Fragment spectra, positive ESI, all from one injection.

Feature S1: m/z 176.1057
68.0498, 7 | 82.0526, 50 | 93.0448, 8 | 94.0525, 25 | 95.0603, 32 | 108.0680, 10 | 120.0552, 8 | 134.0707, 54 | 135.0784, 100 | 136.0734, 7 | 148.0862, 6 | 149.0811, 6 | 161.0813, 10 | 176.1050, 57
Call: Small ions: 161.0813 C7H13O4+, 149.0811 C6H13O4+, 68.0498 C4H6N+. Formula: undetermined. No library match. Observed at 49 s.

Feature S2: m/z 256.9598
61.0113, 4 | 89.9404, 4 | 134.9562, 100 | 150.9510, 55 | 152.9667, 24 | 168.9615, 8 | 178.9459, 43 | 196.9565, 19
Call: Reads as inorganic or metal-containing ion. Observed at 55 s.

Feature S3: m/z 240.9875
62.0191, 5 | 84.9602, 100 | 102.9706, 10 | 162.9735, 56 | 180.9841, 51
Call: Reads as inorganic or metal-containing ion. A better scan would help confirm this. Observed at 55 s.

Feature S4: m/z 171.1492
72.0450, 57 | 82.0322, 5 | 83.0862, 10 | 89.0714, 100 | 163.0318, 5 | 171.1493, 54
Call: Small ions: 89.0714 C3H9N2O+, 83.0862 C6H11+, 72.0450 C3H6NO+. Formula: undetermined. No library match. Observed at 1 s.

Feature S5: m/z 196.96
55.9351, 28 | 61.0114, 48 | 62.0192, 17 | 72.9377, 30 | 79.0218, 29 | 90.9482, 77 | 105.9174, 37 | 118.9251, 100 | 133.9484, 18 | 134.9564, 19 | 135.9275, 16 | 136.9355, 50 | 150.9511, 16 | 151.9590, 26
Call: Reads as inorganic or metal-containing ion. Observed at 54 s.

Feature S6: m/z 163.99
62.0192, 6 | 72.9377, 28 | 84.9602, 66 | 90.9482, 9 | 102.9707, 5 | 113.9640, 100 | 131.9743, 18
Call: Reads as inorganic or metal-containing ion. Observed at 51 s.

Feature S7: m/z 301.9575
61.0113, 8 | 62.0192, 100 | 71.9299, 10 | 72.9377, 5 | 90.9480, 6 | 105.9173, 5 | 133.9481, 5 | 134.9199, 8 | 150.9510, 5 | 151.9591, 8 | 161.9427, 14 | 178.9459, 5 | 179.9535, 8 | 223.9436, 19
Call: Reads as inorganic or metal-containing ion. Observed at 55 s.

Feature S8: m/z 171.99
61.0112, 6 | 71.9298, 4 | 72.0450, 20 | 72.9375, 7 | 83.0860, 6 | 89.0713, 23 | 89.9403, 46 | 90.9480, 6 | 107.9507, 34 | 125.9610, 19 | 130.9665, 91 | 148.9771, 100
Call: Reads as inorganic or metal-containing ion. Observed at 52 s.

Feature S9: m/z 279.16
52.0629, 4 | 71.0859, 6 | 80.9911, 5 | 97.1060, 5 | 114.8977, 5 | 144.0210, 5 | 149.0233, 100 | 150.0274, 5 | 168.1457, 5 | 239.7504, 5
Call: Small ions: 71.0859 C5H11+. Formula: undetermined. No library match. Observed at 1 s.

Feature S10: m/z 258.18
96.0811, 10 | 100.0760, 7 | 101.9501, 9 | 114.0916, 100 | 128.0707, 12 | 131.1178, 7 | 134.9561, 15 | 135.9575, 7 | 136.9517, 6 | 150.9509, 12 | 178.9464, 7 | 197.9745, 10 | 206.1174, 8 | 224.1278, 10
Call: Small ions: 131.1178 C6H15N2O+, 128.0707 C6H10NO2+, 114.0916 C6H12NO+, 100.0760 C5H10NO+, 96.0811 C6H10N+. Formula: undetermined. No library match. Observed at 57 s.

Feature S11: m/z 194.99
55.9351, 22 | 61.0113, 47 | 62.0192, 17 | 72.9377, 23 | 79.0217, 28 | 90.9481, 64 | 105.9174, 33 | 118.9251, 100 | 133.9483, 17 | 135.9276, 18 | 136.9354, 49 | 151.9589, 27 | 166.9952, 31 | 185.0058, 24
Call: Reads as inorganic or metal-containing ion. Observed at 57 s.

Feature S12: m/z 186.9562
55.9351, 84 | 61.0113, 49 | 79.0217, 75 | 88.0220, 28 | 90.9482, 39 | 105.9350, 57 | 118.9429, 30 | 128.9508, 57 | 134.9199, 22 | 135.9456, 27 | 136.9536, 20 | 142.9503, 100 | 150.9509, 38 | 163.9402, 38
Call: Reads as inorganic or metal-containing ion. Observed at 53 s.

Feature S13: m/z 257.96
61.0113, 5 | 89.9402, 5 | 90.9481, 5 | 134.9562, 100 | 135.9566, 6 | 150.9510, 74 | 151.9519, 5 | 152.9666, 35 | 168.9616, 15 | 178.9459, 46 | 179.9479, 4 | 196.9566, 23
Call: Reads as inorganic or metal-containing ion. Observed at 54 s.

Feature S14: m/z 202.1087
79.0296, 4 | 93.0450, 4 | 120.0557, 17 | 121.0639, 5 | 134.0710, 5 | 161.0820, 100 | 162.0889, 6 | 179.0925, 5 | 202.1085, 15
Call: Small ions: 161.0820 C8H9N4+, 134.0710 C7H8N3+, 120.0557 C6H6N3+. Formula: undetermined. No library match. Observed at 49 s.

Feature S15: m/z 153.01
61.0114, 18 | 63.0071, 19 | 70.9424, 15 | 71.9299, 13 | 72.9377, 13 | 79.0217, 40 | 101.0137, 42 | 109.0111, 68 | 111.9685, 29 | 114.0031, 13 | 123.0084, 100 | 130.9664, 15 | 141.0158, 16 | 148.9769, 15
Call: Formula: undetermined. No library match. Observed at 53 s.

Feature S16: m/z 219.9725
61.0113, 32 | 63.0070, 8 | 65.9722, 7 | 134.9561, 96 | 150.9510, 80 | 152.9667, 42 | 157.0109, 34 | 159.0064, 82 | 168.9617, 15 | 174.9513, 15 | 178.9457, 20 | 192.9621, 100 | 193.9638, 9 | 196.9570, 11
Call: Reads as inorganic or metal-containing ion. Observed at 54 s.

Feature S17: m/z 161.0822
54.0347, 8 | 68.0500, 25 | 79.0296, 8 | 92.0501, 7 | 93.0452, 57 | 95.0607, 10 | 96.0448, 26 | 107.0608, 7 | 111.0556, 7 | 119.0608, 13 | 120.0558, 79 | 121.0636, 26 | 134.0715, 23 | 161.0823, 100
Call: Small ions: 134.0715 C7H8N3+, 120.0558 C6H6N3+, 119.0608 C7H7N2+, 107.0608 C6H7N2+, 96.0448 C5H6NO+, 93.0452 C5H5N2+, 92.0501 C6H6N+, 79.0296 C4H3N2+, 68.0500 C4H6N+. Formula: undetermined. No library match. Observed at 34 s.

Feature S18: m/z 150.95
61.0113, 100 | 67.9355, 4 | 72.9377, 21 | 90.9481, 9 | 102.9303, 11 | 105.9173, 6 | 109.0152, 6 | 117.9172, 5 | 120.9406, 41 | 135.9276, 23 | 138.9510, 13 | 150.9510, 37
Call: Reads as inorganic or metal-containing ion. Observed at 52 s.

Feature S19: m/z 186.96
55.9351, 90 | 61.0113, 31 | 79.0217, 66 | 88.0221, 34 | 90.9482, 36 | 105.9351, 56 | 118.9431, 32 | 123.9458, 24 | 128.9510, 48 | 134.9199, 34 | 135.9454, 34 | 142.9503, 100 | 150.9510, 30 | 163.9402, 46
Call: Reads as inorganic or metal-containing ion. Observed at 57 s.

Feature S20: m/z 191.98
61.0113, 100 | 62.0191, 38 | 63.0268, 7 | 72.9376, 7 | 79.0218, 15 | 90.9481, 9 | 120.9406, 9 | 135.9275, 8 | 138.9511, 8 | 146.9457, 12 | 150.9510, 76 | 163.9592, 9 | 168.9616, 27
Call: Reads as inorganic or metal-containing ion. Observed at 53 s.

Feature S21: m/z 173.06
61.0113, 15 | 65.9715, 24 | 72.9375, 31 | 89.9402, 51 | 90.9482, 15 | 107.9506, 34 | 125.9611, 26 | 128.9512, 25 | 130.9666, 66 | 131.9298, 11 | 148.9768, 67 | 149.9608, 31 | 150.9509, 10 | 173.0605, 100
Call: Formula: undetermined. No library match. Observed at 58 s.

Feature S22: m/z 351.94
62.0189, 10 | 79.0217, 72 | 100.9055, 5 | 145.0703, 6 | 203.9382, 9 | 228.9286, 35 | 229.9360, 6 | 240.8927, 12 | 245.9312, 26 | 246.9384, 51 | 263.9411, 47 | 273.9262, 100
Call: Reads as inorganic or metal-containing ion. Observed at 54 s.

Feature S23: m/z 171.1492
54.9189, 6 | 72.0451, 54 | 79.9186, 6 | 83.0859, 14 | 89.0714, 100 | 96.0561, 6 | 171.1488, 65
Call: Small ions: 89.0714 C3H9N2O+, 83.0859 C6H11+, 72.0451 C3H6NO+. Formula: undetermined. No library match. Observed at 41 s.

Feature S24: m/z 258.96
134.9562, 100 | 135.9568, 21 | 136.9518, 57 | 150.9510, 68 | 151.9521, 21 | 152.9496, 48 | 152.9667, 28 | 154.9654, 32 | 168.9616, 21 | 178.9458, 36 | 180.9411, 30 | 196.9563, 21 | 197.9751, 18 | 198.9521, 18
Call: Reads as inorganic or metal-containing ion. Observed at 53 s.

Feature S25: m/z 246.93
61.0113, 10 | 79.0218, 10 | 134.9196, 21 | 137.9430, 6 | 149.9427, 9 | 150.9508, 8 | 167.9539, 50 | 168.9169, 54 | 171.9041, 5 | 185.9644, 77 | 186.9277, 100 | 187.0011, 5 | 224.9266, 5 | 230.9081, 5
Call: Reads as inorganic or metal-containing ion. Observed at 54 s.

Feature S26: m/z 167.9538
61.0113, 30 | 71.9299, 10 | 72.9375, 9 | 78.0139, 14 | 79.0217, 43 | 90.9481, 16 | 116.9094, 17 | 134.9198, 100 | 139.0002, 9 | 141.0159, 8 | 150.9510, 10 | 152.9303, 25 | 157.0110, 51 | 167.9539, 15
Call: Probably not a sample metabolite as such: iron adduct ion, FeC2H8O3S+. Observed at 53 s.

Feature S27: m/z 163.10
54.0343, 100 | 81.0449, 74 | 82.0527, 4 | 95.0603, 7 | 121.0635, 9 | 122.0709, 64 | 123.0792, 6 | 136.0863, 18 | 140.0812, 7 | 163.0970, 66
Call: Small ions: 54.0343 C3H4N+. Formula: undetermined. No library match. Observed at 49 s.

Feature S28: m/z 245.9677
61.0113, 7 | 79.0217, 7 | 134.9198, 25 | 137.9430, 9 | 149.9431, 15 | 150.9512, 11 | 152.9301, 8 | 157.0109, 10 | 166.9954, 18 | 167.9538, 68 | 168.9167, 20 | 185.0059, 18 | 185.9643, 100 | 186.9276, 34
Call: Reads as inorganic or metal-containing ion. Observed at 52 s.

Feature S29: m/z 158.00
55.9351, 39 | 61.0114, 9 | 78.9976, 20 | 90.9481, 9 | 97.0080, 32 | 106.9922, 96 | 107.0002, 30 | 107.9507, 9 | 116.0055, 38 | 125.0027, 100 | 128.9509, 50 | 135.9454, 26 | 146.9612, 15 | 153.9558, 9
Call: Probably not a sample metabolite as such: iron adduct ion, FeC3H11O2Na+. Observed at 56 s.

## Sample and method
Species: Euphorbiaceae
Mass spectrometer: Q-Exactive Plus
Preparation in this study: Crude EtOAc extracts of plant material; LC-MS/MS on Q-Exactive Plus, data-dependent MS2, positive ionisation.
Setting: New Caledonia
Material: plant crude extract
Method: Q-Exactive Plus, ddMS2, positive mode
Extract: ethyl acetate
Dataset: New Caledonian Euphorbiaceae part2
